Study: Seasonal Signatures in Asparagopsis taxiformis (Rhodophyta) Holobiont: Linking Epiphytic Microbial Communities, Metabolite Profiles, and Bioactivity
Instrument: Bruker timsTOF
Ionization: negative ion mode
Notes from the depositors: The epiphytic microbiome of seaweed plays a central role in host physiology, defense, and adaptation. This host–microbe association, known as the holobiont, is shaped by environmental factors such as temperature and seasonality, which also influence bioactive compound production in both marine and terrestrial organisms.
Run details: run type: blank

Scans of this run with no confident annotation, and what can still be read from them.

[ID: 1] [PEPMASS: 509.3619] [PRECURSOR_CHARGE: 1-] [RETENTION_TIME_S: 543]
126.9048 29%
255.2338 100% <C16H31O2->
433.2643 30%
//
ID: Best ion formula, uncertain: C27H54ClO6-. Another ion of the same compound would help confirm this.

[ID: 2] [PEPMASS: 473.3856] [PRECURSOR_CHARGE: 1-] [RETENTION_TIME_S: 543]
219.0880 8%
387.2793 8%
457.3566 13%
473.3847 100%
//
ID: Best ion formula, uncertain: C27H53O6-. Another ion of the same compound would help confirm this.

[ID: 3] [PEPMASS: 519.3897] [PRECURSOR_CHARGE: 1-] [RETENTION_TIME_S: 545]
126.9041 8%
168.9894 9%
329.2913 9%
387.2696 9%
467.2347 11%
473.3856 100% <C27H53O6- loss of CH2O2>
474.3867 37%
//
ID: The ion is C28H55O8-. This scan alone may not settle the call.

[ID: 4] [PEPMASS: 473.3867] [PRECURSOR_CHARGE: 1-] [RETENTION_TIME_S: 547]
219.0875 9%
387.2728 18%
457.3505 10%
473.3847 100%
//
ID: Best ion formula, uncertain: C27H53O6-. Another ion of the same compound would help confirm this.

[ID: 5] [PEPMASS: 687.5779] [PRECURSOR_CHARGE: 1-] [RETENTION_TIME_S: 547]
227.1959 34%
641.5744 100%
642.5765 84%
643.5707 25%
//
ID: Reads as inorganic or metal-containing ion.

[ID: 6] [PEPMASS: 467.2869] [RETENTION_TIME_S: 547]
389.2543 41% <C20H37O7- loss of C2H6O3>
390.2536 14%
391.2559 3%
405.2873 3%
406.2834 2%
407.2651 100% <C20H39O8- loss of C2H4O2>
407.2882 4%
408.2672 23%
409.2660 6%
//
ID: Best ion formula, uncertain: C22H43O10-. Another ion of the same compound would help confirm this.

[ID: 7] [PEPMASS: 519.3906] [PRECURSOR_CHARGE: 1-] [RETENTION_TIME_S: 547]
126.9051 18%
329.2848 11%
463.2741 8%
467.2274 9%
473.3843 100% <C27H53O6- loss of CH2O2>
474.3885 27%
475.3797 8%
//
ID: The ion is C28H55O8-. This scan alone may not settle the call.

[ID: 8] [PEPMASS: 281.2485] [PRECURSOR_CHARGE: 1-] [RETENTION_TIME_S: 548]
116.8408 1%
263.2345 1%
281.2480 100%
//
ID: The ion is C18H33O2-. This scan alone may not settle the call.
